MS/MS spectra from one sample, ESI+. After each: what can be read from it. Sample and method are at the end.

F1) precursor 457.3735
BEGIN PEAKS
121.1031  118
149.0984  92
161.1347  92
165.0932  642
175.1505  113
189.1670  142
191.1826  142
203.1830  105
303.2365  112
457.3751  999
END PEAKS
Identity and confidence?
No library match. No formula scored well. RT = 7.6 min

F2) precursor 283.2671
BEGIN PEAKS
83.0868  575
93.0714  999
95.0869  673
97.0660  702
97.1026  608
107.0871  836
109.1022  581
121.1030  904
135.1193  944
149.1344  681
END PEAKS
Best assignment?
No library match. No formula scored well. RT = 7.6 min

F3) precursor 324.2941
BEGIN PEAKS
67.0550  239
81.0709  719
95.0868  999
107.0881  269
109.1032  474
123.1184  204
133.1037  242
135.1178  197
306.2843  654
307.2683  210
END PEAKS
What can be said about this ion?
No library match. No formula scored well. Precursor loses NH3 to 307.2683, H2O to 306.2843. Small ions: 67.0550 C5H7+. RT = 7.6 min

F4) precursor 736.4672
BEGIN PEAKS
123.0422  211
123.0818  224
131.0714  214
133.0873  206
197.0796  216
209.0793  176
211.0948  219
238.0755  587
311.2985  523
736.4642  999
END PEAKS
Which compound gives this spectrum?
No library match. No formula scored well. RT = 8.4 min

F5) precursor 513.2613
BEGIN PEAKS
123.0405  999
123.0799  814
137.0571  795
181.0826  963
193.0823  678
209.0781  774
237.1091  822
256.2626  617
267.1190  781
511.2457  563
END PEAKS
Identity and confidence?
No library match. No formula scored well. RT = 9.7 min

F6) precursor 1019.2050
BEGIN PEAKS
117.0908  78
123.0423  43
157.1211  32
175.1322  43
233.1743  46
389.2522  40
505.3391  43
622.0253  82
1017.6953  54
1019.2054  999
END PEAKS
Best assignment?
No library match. No formula scored well. RT = 11.4 min

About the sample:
Sample origin: Homo sapiens
Instrument: maXis
Material: feces (swab extract)
Extract: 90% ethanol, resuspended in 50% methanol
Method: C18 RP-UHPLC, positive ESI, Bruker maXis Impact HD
Dataset: feeding study
Tags: human, fecal, swab wash test
Repository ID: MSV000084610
